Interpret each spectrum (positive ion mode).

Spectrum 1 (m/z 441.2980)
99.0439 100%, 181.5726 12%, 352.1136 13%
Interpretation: Likely Maxacalcitol, C=C1C(=CC=C2CCCC3(C)C2CCC3C(C)OCCC(C)(C)O)CC(O)CC1O (C26H42O4, [M+Na]+). (p = 0.71). It comes off at 3477 s.
Chance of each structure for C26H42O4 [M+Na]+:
71% Maxacalcitol, C=C1C(=CC=C2CCCC3(C)C2CCC3C(C)OCCC(C)(C)O)CC(O)CC1O
29% not listed
Assigned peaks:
m/z 99.0439 C5H7O2+

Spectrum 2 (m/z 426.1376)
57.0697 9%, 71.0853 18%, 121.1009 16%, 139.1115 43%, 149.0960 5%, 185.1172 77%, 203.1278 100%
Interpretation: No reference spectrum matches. Ranked ion formulas (unconfirmed): C17H25NNaO10+ 0.57; C23H24NO5S+ 0.23. The first would be C17H25NO10 as [M+Na]+. Assuming C17H25NNaO10+: fragments: 203.1278 C10H19O4+, 185.1172 C10H17O3+, 149.0960 C10H13O+, 139.1115 C9H15O+, 121.1009 C9H13+, 71.0853 C5H11+, 57.0697 C4H9+. It comes off at 3482 s.

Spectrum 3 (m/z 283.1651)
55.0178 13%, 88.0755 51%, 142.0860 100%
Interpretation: Tentative composition C14H23N2O4+. (p = 0.74). It comes off at 3482 s.
Assigned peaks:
m/z 142.0860 C7H12NO2+
m/z 88.0755 C4H10NO+
m/z 55.0178 C3H3O+

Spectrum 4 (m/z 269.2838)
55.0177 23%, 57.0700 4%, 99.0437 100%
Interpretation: Tentative composition C18H37O+. Some main peaks are unassigned, so the spectrum may be mixed. It comes off at 3483 s.

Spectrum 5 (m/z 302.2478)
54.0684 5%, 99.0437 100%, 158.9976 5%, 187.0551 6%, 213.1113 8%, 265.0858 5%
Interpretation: Tentative composition C20H32NO+. Some main peaks are unassigned, so the spectrum may be mixed. It comes off at 3483 s.

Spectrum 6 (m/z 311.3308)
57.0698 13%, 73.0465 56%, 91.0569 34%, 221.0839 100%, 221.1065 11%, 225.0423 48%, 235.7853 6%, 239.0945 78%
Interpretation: Reads as siloxane background ion. (p = 0.95). It comes off at 3485 s.

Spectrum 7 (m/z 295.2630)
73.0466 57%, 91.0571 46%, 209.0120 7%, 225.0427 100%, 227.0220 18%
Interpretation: Reads as siloxane background ion. (p = 0.95). It comes off at 3486 s.

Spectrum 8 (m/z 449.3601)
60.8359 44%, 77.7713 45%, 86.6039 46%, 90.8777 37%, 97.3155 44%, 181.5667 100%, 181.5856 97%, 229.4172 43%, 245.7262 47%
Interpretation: Ion formula C26H50NaO4+; adduct and structure open. This ion alone may not settle the call. Some main peaks are unassigned, so the spectrum may be mixed. It comes off at 3489 s.

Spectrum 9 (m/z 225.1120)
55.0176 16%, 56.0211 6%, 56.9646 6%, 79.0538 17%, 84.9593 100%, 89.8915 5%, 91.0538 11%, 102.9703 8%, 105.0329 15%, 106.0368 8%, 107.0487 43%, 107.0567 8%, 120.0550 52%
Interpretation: Ion formula C12H17O4+; adduct and structure open. A better scan would help confirm this. Some main peaks are unassigned, so the spectrum may be mixed. It comes off at 3490 s.

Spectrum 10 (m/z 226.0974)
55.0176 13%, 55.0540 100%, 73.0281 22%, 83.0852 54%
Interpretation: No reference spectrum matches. No formula scored well. Small ions: 83.0852 C6H11+, 55.0540 C4H7+, 55.0176 C3H3O+. It comes off at 3491 s.

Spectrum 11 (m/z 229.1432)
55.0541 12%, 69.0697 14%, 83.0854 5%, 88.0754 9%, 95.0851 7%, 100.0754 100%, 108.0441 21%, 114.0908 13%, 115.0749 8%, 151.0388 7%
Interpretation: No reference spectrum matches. No formula scored well. Small ions: 115.0749 C6H11O2+, 95.0851 C7H11+, 83.0854 C6H11+, 69.0697 C5H9+, 55.0541 C4H7+. It comes off at 3496 s.

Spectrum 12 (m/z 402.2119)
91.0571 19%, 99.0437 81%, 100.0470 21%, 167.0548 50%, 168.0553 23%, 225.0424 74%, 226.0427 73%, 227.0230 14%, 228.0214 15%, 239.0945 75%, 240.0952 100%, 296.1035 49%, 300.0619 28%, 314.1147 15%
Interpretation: Tentative composition C19H32NO8+. A better scan would help confirm this. Some main peaks are unassigned, so the spectrum may be mixed. It comes off at 3496 s.

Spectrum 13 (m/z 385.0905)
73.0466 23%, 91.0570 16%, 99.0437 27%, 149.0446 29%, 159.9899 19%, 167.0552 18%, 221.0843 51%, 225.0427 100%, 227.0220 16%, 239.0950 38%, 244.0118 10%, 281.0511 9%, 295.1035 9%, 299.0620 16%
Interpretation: Reads as siloxane background ion. (p = 0.95). It comes off at 3498 s.

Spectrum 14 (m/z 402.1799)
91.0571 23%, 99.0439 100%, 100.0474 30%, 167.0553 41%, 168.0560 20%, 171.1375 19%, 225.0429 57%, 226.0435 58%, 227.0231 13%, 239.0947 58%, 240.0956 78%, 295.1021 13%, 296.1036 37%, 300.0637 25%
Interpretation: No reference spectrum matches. No formula scored well. Small ions: 171.1375 C10H19O2+, 99.0439 C5H7O2+. It comes off at 3510 s.

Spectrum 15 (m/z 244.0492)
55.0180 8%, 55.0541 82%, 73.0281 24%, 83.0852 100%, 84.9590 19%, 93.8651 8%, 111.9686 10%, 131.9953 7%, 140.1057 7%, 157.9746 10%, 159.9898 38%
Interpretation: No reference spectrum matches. No formula scored well. Small ions: 83.0852 C6H11+, 73.0281 C3H5O2+, 55.0541 C4H7+, 55.0180 C3H3O+. It comes off at 3512 s.

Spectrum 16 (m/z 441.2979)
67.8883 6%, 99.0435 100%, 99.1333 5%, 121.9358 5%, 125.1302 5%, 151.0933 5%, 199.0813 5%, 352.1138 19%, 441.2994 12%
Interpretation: Tentatively Maxacalcitol, C=C1C(=CC=C2CCCC3(C)C2CCC3C(C)OCCC(C)(C)O)CC(O)CC1O (C26H42O4, [M+Na]+). (p = 0.56). It comes off at 3512 s.
Assigned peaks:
m/z 441.2994 C26H42NaO4+ precursor
m/z 99.0435 C5H7O2+

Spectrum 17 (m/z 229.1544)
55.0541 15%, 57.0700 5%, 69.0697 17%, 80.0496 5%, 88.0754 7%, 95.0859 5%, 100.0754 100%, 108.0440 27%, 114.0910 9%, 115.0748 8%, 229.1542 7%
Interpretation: Tentative composition C11H21N2O3+. (p = 0.81). It comes off at 3513 s.
Assigned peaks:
m/z 229.1542 C11H21N2O3+ precursor
m/z 115.0748 C6H11O2+
m/z 114.0910 C6H12NO+
m/z 108.0440 C6H6NO+
m/z 100.0754 C5H10NO+
m/z 95.0859 C7H11+
m/z 88.0754 C4H10NO+
m/z 80.0496 C5H6N+
m/z 69.0697 C5H9+
m/z 57.0700 C4H9+
m/z 55.0541 C4H7+

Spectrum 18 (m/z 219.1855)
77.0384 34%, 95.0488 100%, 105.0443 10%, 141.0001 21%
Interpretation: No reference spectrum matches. No formula scored well. Small ions: 105.0443 C6H5N2+, 77.0384 C6H5+. It comes off at 3520 s.

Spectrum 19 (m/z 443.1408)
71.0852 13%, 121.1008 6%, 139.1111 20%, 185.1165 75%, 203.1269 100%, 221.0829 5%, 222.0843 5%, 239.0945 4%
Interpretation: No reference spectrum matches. No formula scored well. Small ions: 139.1111 C9H15O+, 121.1008 C9H13+, 71.0852 C5H11+. It comes off at 3523 s.

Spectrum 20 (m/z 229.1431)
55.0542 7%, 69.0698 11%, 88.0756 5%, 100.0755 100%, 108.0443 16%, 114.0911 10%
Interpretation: Tentative composition C12H21O4+. The call may need more than this one scan. Some main peaks are unassigned, so the spectrum may be mixed. It comes off at 3530 s.

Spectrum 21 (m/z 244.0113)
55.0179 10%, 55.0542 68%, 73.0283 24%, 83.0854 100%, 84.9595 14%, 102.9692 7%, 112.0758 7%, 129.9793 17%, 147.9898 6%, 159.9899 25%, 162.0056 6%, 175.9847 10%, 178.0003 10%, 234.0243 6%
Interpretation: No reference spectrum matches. No formula scored well. Small ions: 73.0283 C3H5O2+, 55.0179 C3H3O+. It comes off at 3534 s.

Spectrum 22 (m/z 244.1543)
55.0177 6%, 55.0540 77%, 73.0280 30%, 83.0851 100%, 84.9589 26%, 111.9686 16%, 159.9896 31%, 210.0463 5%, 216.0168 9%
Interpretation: Tentatively 1,6-Bis(acryloyloxy)hexane, C=CC(=O)OCCCCCCOC(=O)C=C or a related isomer (C12H18O4, [M+NH4]+). (p = 0.67). It comes off at 3536 s.
Chance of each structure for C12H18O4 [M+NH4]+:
34% 1,6-Bis(acryloyloxy)hexane, C=CC(=O)OCCCCCCOC(=O)C=C
4% (3-methyl-5-prop-2-enoyloxypentyl) prop-2-enoate, C=CC(=O)OCCC(C)CCOC(=O)C=C
4% 5-prop-2-enoyloxyhexyl prop-2-enoate, C=CC(=O)OCCCCC(C)OC(=O)C=C
58% not listed
Assigned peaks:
m/z 83.0851 C6H11+
m/z 73.0280 C3H5O2+
m/z 55.0540 C4H7+
m/z 55.0177 C3H3O+

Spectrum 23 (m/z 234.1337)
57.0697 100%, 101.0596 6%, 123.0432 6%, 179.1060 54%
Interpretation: Tentative composition C10H20NO5+. A better scan would help confirm this. (p = 0.75). It comes off at 3540 s.
Assigned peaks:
m/z 123.0432 C7H7O2+
m/z 101.0596 C5H9O2+
m/z 57.0697 C4H9+

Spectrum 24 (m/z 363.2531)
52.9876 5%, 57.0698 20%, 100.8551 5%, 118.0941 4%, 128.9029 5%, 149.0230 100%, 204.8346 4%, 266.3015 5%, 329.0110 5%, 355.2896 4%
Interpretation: Tentatively Diheptyl phthalate, CCCCCCCOC(=O)c1ccccc1C(=O)OCCCCCCC or a related isomer (C22H34O4, [M+H]+). Likely class: Benzene and substituted derivatives. (p = 0.66). It comes off at 3544 s.
Chance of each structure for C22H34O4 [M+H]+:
47% Diheptyl phthalate, CCCCCCCOC(=O)c1ccccc1C(=O)OCCCCCCC
13% Diisoheptyl phthalate, CC(C)CCCCOC(=O)c1ccccc1C(=O)OCCCCC(C)C
4% 2-tetradecoxycarbonylbenzoic acid, CCCCCCCCCCCCCCOC(=O)c1ccccc1C(=O)O
4% Hexyl octyl phthalate, CCCCCCCCOC(=O)c1ccccc1C(=O)OCCCCCC
32% not listed
Assigned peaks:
m/z 149.0230 C8H5O3+
m/z 57.0698 C4H9+

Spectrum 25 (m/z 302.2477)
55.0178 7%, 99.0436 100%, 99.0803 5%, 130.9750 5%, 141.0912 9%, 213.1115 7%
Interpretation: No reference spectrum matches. No formula scored well. Small ions: 99.0436 C5H7O2+, 55.0178 C3H3O+. It comes off at 3546 s.

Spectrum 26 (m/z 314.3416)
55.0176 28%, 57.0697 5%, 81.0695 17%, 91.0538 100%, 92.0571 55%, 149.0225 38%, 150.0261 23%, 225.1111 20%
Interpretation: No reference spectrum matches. No formula scored well. Small ions: 91.0538 C7H7+, 81.0695 C6H9+, 55.0176 C3H3O+. Often a marker: 91.0538 (benzyl or tropylium); isomers are possible. It comes off at 3550 s.

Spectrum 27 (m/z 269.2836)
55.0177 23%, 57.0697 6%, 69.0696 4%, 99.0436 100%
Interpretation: Tentative composition C18H37O+. Some main peaks are unassigned, so the spectrum may be mixed. It comes off at 3556 s.

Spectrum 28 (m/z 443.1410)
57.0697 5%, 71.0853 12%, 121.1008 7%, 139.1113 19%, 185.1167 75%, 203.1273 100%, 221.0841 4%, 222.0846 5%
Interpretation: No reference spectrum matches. No formula scored well. Small ions: 139.1113 C9H15O+, 121.1008 C9H13+, 71.0853 C5H11+, 57.0697 C4H9+. It comes off at 3559 s.

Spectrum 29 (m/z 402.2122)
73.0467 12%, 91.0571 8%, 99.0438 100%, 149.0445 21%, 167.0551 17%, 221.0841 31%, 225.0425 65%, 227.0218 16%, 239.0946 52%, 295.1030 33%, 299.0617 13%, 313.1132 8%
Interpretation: Reads as siloxane background ion. (p = 0.95). It comes off at 3560 s.

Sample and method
Species: Homo sapiens
Mass spectrometer: Orbitrap Eclipse
Run details: material: plasma (NIST SRM 1950 reference material)
Data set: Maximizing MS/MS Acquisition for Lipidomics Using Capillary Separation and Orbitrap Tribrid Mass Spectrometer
Tags: lipidomics, nanoLC, tribrid instrument
MassIVE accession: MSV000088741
